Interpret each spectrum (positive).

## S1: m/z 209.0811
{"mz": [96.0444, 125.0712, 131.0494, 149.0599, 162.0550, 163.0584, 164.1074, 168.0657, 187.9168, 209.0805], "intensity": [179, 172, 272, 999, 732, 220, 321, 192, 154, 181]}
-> Precursor loses C2H4O2 to 149.0599. Fragments with one fitting formula: 168.0657 C8H10NO3+. No formula scored well. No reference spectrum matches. tR 1.8 min.

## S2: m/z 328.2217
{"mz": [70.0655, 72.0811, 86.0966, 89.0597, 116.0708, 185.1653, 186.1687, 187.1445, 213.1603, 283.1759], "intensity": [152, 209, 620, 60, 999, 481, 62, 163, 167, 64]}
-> [M+H]+ of C16H29N3O4; a weak lead is Leu-Val-Pro, CC(C)CC(N)C(=O)NC(C(=O)N1CCCC1C(=O)O)C(C)C or something close to it. Class: Carboxylic acids and derivatives. tR 2.0 min.
Annotated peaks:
  70.0655 C4H8N+
  72.0811 C4H10N+
  86.0966 C5H12N+
  116.0708 C5H10NO2+
  185.1653 C10H21N2O+
  187.1445 C9H19N2O2+
  213.1603 C11H21N2O2+
Possible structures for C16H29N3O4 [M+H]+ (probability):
  Ile-Val-Pro, CCC(C)C(N)C(=O)NC(C(=O)N1CCCC1C(=O)O)C(C)C 0.10
  Val-Ile-Pro, CCC(C)C(NC(=O)C(N)C(C)C)C(=O)N1CCCC1C(=O)O 0.08
  Leu-Val-Pro, CC(C)CC(N)C(=O)NC(C(=O)N1CCCC1C(=O)O)C(C)C 0.06
  Val-Leu-Pro, CC(C)CC(NC(=O)C(N)C(C)C)C(=O)N1CCCC1C(=O)O 0.04
  not listed 0.72

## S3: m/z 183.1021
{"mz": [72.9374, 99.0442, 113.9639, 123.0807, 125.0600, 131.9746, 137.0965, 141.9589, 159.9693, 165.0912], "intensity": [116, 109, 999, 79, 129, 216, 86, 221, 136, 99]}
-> Likely inorganic or metal-containing ion. tR 1.9 min.

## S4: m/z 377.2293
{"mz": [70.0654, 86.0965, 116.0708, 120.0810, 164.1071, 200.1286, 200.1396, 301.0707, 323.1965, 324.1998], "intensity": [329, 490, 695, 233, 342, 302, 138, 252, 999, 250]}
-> Ion formula probably C17H33N2O7+. tR 2.0 min.
Annotated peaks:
  70.0654 C4H8N+
  86.0965 C5H12N+
  116.0708 C5H10NO2+
  120.0810 C8H10N+
  164.1071 C10H14NO+
  200.1286 C10H18NO3+
  323.1965 C17H27N2O4+

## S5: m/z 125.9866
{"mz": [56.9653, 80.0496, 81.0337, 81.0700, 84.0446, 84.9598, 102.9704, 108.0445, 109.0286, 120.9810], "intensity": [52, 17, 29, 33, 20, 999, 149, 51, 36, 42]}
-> Reads as calcium adduct ion (CaC3H4NO2+). tR 2.0 min.

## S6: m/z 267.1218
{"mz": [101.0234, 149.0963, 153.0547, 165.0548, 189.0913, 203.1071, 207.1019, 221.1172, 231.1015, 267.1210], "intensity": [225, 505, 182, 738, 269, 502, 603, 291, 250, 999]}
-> Precursor loses 2 H2O to 231.1015, CH2O2 to 221.1172, C2H4O2 to 207.1019, CH2O2 + H2O to 203.1071. Candidate ion formulas, none certain: C14H19O5+, score 0.88. If C14H19O5+: fragments: 231.1015 C14H15O3+, 221.1172 C13H17O3+, 207.1019 C12H15O3+, 203.1071 C13H15O2+, 189.0913 C12H13O2+, 165.0548 C9H9O3+, 153.0547 C8H9O3+, 149.0963 C10H13O+, 101.0234 C4H5O3+. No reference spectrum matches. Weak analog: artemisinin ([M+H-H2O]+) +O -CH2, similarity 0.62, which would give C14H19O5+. tR 3.3 min.

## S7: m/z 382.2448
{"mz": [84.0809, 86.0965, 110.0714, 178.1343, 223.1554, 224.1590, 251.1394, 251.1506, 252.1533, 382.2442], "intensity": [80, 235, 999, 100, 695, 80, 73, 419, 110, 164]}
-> [M+H]+ of C18H31N5O4; a weak lead is CCC(C)C(NC(=O)C(NC(=O)C(N)Cc1cnc[nH]1)C(C)CC)C(=O)O or something close to it. Class: Polypeptides. tR 1.8 min.
Annotated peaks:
  84.0809 C5H10N+
  86.0965 C5H12N+
  110.0714 C5H8N3+
  178.1343 C10H16N3+
  223.1554 C11H19N4O+
  251.1394 C13H19N2O3+
  251.1506 C12H19N4O2+
  382.2442 C18H32N5O4+ precursor
Possible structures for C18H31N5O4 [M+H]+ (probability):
  CC(C)CC(NC(=O)C(CC(C)C)NC(=O)C(N)Cc1cnc[nH]1)C(=O)O 0.16
  CCC(C)C(NC(=O)C(CC(C)C)NC(=O)C(N)Cc1cnc[nH]1)C(=O)O 0.08
  CCC(C)C(NC(=O)C(NC(=O)C(N)Cc1cnc[nH]1)C(C)CC)C(=O)O 0.08
  CCC(C)C(NC(=O)C(N)Cc1cnc[nH]1)C(=O)NC(CC(C)C)C(=O)O 0.06
  not listed 0.62

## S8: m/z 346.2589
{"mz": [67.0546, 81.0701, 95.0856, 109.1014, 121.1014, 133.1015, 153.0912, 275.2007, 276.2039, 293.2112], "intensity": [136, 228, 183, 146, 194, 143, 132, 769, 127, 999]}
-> Tentatively the lipid FA 18:2;O3 (C18H32O5, [M+NH4]+). tR 3.7 min.
Annotated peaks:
  67.0546 C5H7+
  81.0701 C6H9+
  95.0856 C7H11+
  109.1014 C8H13+
  121.1014 C9H13+
  133.1015 C10H13+
  153.0912 C9H13O2+
  275.2007 C18H27O2+
  293.2112 C18H29O3+

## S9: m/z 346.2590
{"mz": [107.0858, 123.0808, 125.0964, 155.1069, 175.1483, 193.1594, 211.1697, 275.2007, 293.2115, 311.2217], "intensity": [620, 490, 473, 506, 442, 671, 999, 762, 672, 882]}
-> Ion formula probably C18H36NO5+. tR 3.5 min.
Annotated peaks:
  107.0858 C8H11+
  123.0808 C8H11O+
  125.0964 C8H13O+
  155.1069 C9H15O2+
  175.1483 C13H19+
  211.1697 C13H23O2+
  275.2007 C18H27O2+
  293.2115 C18H29O3+
  311.2217 C18H31O4+

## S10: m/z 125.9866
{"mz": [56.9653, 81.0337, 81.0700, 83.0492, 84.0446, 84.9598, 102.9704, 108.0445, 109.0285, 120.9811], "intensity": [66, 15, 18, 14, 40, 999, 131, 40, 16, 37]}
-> Reads as calcium adduct ion (CaC3H4NO2+). tR 3.5 min.

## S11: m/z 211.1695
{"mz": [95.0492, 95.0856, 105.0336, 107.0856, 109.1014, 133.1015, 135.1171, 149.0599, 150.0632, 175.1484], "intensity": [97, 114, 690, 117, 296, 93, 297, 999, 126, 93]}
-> Likely formula C13H22O2 ([M+H]+, ion C13H23O2+). tR 3.4 min.

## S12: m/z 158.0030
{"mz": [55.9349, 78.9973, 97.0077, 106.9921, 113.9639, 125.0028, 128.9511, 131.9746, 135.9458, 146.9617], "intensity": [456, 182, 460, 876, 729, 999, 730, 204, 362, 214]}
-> Reads as iron adduct ion (FeC5H10O2+). This scan alone may not settle the call. tR 1.8 min.

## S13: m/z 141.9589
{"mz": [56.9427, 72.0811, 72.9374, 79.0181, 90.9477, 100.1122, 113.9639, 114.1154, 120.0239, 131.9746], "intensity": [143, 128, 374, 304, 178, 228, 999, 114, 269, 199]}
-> Reads as iron adduct ion (FeC3H4NO2+). tR 3.7 min.

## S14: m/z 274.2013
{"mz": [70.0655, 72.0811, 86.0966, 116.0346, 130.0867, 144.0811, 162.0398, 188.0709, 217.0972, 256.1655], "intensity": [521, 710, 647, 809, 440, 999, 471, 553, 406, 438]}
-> Ion formula probably C14H28NO4+. tR 2.1 min.
Annotated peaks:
  70.0655 C4H8N+
  72.0811 C4H10N+
  86.0966 C5H12N+
  116.0346 C4H6NO3+
  130.0867 C6H12NO2+
  144.0811 C10H10N+
Possible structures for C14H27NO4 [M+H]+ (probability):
  CCCOCC(=O)NC(C(=O)OC(C)(C)C)C(C)C 0.14
  CC(C)OCC(=O)NC(C(=O)OC(C)(C)C)C(C)C 0.06
  not listed 0.80

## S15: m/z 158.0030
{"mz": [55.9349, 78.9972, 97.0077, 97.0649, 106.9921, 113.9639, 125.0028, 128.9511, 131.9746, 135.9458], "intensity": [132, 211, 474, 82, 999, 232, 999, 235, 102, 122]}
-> No formula scored well. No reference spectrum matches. tR 3.5 min.

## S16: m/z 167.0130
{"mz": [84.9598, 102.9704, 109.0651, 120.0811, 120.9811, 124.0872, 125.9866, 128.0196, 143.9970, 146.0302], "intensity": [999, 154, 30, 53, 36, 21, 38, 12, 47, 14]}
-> Likely inorganic or metal-containing ion. tR 3.7 min.

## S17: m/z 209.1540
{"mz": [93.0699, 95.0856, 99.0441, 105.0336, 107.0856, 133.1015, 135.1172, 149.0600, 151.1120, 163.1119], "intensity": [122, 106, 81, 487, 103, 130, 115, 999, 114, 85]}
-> Likely formula C13H20O2 ([M+H]+, ion C13H21O2+). tR 3.5 min.
Annotated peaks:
  93.0699 C7H9+
  95.0856 C7H11+
  99.0441 C5H7O2+
  105.0336 C7H5O+
  107.0856 C8H11+
  133.1015 C10H13+
  135.1172 C10H15+
  151.1120 C10H15O+
  163.1119 C11H15O+

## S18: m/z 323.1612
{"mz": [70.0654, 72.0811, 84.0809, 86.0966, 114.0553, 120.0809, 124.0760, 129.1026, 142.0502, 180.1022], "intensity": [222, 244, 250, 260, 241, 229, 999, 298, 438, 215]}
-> Ion formula probably C16H23N2O5+. This scan alone may not settle the call. tR 2.5 min.
Annotated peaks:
  70.0654 C4H8N+
  72.0811 C4H10N+
  84.0809 C5H10N+
  86.0966 C5H12N+
  114.0553 C5H8NO2+
  120.0809 C8H10N+
  124.0760 C7H10NO+
  129.1026 C6H13N2O+
  142.0502 C6H8NO3+
  180.1022 C10H14NO2+

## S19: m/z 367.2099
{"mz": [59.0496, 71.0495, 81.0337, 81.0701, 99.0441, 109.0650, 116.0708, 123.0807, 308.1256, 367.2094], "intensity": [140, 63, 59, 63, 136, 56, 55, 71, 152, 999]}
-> Fragments with one fitting formula: 123.0807 C8H11O+, 116.0708 C5H10NO2+, 109.0650 C7H9O+, 99.0441 C5H7O2+, 81.0701 C6H9+, 81.0337 C5H5O+, 71.0495 C4H7O+, 59.0496 C3H7O+. No formula scored well. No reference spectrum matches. tR 3.4 min.

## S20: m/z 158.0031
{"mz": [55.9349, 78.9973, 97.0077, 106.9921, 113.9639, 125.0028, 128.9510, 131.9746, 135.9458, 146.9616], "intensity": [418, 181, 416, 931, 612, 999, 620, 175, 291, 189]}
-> Reads as iron adduct ion (FeC5H10O2+). tR 2.0 min.

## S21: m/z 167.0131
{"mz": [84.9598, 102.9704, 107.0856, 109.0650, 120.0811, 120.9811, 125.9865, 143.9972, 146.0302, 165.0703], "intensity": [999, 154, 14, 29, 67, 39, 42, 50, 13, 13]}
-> Reads as calcium adduct ion (CaC5H7N2O2+). tR 3.5 min.

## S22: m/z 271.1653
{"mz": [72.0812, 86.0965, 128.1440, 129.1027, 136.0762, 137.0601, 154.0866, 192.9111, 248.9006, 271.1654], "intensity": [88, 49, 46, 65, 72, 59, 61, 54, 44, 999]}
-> Ion formula probably C13H23N2O4+. tR 1.8 min.
Annotated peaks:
  72.0812 C4H10N+
  86.0965 C5H12N+
  128.1440 C8H18N+
  129.1027 C6H13N2O+
  136.0762 C8H10NO+
  137.0601 C8H9O2+
  154.0866 C8H12NO2+
  271.1654 C13H23N2O4+ precursor

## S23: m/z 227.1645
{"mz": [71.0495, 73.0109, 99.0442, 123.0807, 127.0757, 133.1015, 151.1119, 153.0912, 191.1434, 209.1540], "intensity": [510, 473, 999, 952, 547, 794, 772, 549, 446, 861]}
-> Precursor loses H2O to 209.1540, 2 H2O to 191.1434. Fragments with one fitting formula: 151.1119 C10H15O+, 127.0757 C7H11O2+, 123.0807 C8H11O+, 99.0442 C5H7O2+, 71.0495 C4H7O+. No formula scored well. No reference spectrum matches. tR 2.5 min.

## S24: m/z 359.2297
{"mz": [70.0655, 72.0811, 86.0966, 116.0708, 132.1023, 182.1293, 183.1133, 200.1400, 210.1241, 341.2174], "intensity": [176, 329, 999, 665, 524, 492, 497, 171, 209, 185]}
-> [M+H]+ of C16H30N4O5; a weak lead is Gln-Val-Leu, CC(C)CC(NC(=O)C(NC(=O)C(N)CCC(N)=O)C(C)C)C(=O)O or something close to it. tR 1.9 min.
Annotated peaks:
  70.0655 C4H8N+
  72.0811 C4H10N+
  86.0966 C5H12N+
  116.0708 C5H10NO2+
  132.1023 C6H14NO2+
  182.1293 C9H16N3O+
  183.1133 C9H15N2O2+
  200.1400 C9H18N3O2+
  210.1241 C10H16N3O2+
Possible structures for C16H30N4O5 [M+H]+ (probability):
  Gln-Val-Leu, CC(C)CC(NC(=O)C(NC(=O)C(N)CCC(N)=O)C(C)C)C(=O)O 0.33
  Gln-Val-Ile, CCC(C)C(NC(=O)C(NC(=O)C(N)CCC(N)=O)C(C)C)C(=O)O 0.12
  not listed 0.55

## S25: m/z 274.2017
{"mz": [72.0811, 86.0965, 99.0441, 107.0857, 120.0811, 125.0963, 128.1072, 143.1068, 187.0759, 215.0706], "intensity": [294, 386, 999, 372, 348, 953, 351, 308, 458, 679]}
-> Ion formula probably C14H28NO4+. tR 2.8 min.
Annotated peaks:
  72.0811 C4H10N+
  86.0965 C5H12N+
  99.0441 C5H7O2+
  107.0857 C8H11+
  120.0811 C8H10N+
  125.0963 C8H13O+
  128.1072 C7H14NO+
  143.1068 C8H15O2+

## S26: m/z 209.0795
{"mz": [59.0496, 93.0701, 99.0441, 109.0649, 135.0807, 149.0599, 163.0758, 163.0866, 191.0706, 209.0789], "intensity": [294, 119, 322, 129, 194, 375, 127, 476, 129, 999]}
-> Fragments with one fitting formula: 135.0807 C9H11O+, 109.0649 C7H9O+, 99.0441 C5H7O2+, 93.0701 C7H9+, 59.0496 C3H7O+. No formula scored well. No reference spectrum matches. tR 2.2 min.

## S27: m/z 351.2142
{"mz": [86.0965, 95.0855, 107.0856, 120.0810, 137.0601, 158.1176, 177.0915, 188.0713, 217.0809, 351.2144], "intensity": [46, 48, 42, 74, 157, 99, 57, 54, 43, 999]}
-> Fragments with one fitting formula: 158.1176 C8H16NO2+, 137.0601 C8H9O2+, 120.0810 C8H10N+, 107.0856 C8H11+, 95.0855 C7H11+, 86.0965 C5H12N+. Often a marker: 120.0810 (phenylalanine immonium), 86.0965 (leucine or isoleucine immonium); isomers are possible. No formula scored well. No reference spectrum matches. tR 3.6 min.

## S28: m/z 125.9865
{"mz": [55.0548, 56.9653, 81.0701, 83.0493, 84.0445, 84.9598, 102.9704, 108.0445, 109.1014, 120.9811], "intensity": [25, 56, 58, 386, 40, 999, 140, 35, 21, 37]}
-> No formula scored well. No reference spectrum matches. tR 3.3 min.

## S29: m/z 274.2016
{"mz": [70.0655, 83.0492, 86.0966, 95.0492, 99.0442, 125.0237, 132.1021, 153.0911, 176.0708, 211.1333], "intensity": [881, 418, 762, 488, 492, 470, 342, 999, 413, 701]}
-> Ion formula probably C14H28NO4+. This scan alone may not settle the call. tR 2.3 min.
Annotated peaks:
  70.0655 C4H8N+
  83.0492 C5H7O+
  86.0966 C5H12N+
  95.0492 C6H7O+
  99.0442 C5H7O2+
  125.0237 C6H5O3+
  132.1021 C6H14NO2+
  211.1333 C12H19O3+

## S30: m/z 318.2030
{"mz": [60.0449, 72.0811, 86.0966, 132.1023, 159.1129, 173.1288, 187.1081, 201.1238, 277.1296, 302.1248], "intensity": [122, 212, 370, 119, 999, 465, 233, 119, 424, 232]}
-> [M+H]+ of C14H27N3O5; a weak lead is Ser-Val-Leu, CC(C)CC(NC(=O)C(NC(=O)C(N)CO)C(C)C)C(=O)O or something close to it. Class: Carboxylic acids and derivatives. tR 2.0 min.
Annotated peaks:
  60.0449 C2H6NO+
  72.0811 C4H10N+
  86.0966 C5H12N+
  132.1023 C6H14NO2+
  159.1129 C7H15N2O2+
  173.1288 C8H17N2O2+
  187.1081 C8H15N2O3+
  201.1238 C9H17N2O3+
Possible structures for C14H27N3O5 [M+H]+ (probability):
  Ser-Val-Ile, CCC(C)C(NC(=O)C(NC(=O)C(N)CO)C(C)C)C(=O)O 0.20
  Ser-Val-Leu, CC(C)CC(NC(=O)C(NC(=O)C(N)CO)C(C)C)C(=O)O 0.15
  Ser-Leu-Val, CC(C)CC(NC(=O)C(N)CO)C(=O)NC(C(=O)O)C(C)C 0.07
  not listed 0.58

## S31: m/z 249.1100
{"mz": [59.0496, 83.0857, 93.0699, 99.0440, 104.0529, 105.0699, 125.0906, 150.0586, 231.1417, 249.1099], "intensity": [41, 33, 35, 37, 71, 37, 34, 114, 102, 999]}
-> Likely formula C12H18O4 ([M+Na]+, ion C12H18NaO4+). This scan alone may not settle the call. tR 3.6 min.
Annotated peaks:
  59.0496 C3H7O+
  83.0857 C6H11+
  93.0699 C7H9+
  99.0440 C5H7O2+
  105.0699 C8H9+
  249.1099 C12H18NaO4+ precursor

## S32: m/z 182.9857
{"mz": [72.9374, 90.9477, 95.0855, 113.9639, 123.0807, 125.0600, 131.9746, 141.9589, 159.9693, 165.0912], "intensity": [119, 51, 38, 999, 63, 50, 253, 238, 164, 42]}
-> Likely inorganic or metal-containing ion. tR 2.2 min.

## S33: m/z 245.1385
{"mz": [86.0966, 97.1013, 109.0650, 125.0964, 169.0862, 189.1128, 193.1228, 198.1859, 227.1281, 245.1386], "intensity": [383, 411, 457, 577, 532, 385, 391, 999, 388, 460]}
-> Precursor loses H2O to 227.1281. Fragments with one fitting formula: 125.0964 C8H13O+, 109.0650 C7H9O+, 97.1013 C7H13+, 86.0966 C5H12N+. Often a marker: 86.0966 (leucine or isoleucine immonium); isomers are possible. No formula scored well. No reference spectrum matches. tR 2.9 min.

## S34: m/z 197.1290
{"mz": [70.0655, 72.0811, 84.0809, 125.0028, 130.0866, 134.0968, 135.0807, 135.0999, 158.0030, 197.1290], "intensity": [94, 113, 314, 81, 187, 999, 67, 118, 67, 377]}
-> Likely formula C10H16N2O2 ([M+H]+, ion C10H17N2O2+). Class: Carboxylic acids and derivatives. tR 1.8 min.
Annotated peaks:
  70.0655 C4H8N+
  72.0811 C4H10N+
  84.0809 C5H10N+
  130.0866 C6H12NO2+
  134.0968 C9H12N+
  135.0807 C9H11O+
  197.1290 C10H17N2O2+ precursor
Possible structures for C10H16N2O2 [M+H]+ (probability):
  alpha-Amino-1H-pyrrole-1-hexanoic acid, NC(CCCCn1cccc1)C(=O)O 0.25
  Amyclenomycin, NC1C=CC(CCC(N)C(=O)O)C=C1 0.04
  not listed 0.71
